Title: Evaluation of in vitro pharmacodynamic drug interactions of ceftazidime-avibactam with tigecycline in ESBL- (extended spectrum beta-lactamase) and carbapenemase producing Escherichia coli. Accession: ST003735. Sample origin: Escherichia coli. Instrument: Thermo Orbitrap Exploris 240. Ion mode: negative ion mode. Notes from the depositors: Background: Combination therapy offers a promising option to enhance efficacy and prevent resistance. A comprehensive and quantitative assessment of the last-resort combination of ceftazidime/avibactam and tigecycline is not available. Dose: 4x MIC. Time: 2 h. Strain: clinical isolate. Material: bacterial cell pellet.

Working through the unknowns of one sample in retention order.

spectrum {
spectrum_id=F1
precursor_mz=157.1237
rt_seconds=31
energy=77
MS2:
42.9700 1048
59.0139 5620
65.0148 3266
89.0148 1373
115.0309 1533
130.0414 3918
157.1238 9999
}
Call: C9H17O2-; most likely C9H18O2 as [M-H]-. No structure assigned. The spectrum may be mixed.

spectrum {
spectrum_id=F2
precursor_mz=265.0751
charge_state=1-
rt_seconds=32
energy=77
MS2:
59.0139 9999 "C2H3O2-"
79.9578 670
96.9602 2981 "HO4S-"
102.0117 430
166.9504 434
236.2384 445
}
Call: C10H17O6S-; most likely C10H18O6S as [M-H]-. No structure assigned. A better scan would help confirm this.

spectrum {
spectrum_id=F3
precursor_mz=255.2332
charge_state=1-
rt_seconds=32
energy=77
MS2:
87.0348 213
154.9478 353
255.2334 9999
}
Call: Ion formula C16H31O2-; adduct and structure open. A better scan would help confirm this.

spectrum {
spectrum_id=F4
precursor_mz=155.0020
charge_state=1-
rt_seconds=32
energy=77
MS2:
59.0141 9069 "C2H3O2-"
76.9706 9999 "CHO2S-"
}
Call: Tentative composition C3H7O5S-.
Chance of each structure: 6% LLQ, O=S(=O)(O)CC(O)CO as [M-H]-; 4% methyl hydroxymethanesulfinate, COS(=O)CO as [M+HCOO]-; 4% 1,2,3-trihydroxypropane-1-sulfinic acid, O=S(O)C(O)C(O)CO as [M-H]-; 86% something else

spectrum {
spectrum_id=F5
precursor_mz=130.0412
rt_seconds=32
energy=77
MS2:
65.0147 1990 "C3HN2-"
89.0149 890
120.9713 578
130.0413 9999 "precursor"
}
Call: C7H4N3-; most likely C7H5N3 as [M-H]-. No structure assigned.
Chance of each structure for C7H5N3 [M-H]-: 4% 2-(1,3-dihydropyrrol-2-ylidene)propanedinitrile, N#CC(C#N)=C1CC=CN1; 4% 3-(2-methylpyrazol-3-yl)prop-2-ynenitrile, Cn1nccc1C#CC#N; 3% 1,4,10-triazabicyclo[5.3.0]deca-2,3,5,7,9-pentaene, C1=Cn2nccc2C=CN=1; 89% something else

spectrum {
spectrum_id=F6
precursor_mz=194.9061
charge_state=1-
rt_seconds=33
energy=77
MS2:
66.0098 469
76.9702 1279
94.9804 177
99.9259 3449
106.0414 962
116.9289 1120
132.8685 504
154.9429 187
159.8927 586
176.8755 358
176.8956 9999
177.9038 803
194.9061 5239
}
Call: Reads as inorganic or metal-containing ion.

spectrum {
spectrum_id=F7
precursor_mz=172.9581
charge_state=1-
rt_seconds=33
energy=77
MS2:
65.0146 461
67.0303 555
76.9701 2541 "CHO2S-"
132.0571 707
154.9478 9999 "C2H3O4S2-"
}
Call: Tentative composition C2H5O5S2-. A better scan would help confirm this.

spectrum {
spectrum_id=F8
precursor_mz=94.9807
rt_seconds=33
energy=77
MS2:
55.8977 256
59.9677 361
68.0144 494
76.9702 9999 "CHO2S-"
94.9808 4382 "precursor"
}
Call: CH3O3S-; most likely CH4O3S as [M-H]-. No structure assigned. A better scan would help confirm this.
Chance of each structure for CH4O3S [M-H]-: 29% Methanesulfonic acid, CS(=O)(=O)O; 5% C=S(=O)(O)O; 3% hydroxymethanesulfinic acid, O=S(O)CO; 63% something else

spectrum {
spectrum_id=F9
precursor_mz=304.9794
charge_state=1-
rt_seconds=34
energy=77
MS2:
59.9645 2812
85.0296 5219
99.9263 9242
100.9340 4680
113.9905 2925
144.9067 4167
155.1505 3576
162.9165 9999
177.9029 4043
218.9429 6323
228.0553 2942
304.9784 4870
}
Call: Reads as inorganic or metal-containing ion.

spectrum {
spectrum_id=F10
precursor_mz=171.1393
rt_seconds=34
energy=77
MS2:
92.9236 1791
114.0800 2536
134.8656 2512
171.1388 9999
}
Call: Ion formula C10H19O2-; adduct and structure open. The spectrum may be mixed.

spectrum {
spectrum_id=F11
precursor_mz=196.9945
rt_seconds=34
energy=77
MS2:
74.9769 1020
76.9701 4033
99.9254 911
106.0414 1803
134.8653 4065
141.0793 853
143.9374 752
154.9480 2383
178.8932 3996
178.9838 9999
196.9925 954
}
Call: Reads as inorganic or metal-containing ion. The spectrum may be mixed.

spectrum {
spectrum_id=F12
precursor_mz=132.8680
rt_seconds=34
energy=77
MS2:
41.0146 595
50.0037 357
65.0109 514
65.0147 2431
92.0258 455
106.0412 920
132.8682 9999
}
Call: No confident match or formula.

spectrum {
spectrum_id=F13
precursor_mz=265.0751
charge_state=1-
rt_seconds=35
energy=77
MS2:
53.9211 552
59.0139 9999 "C2H3O2-"
79.9574 928
85.0294 698 "C4H5O2-"
90.0574 498
96.9601 3420 "HO4S-"
148.8327 510
164.2148 516
164.8116 530
248.9503 554
}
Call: Tentative composition C10H17O6S-. A better scan would help confirm this.

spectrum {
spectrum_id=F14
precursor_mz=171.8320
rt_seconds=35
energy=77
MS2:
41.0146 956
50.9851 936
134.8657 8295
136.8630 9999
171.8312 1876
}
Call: Reads as inorganic or metal-containing ion. A better scan would help confirm this. The spectrum may be mixed.

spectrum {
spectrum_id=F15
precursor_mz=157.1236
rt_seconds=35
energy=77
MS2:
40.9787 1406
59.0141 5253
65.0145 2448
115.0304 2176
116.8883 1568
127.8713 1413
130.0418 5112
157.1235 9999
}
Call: C9H17O2-; most likely C9H18O2 as [M-H]-. No structure assigned. The spectrum may be mixed.
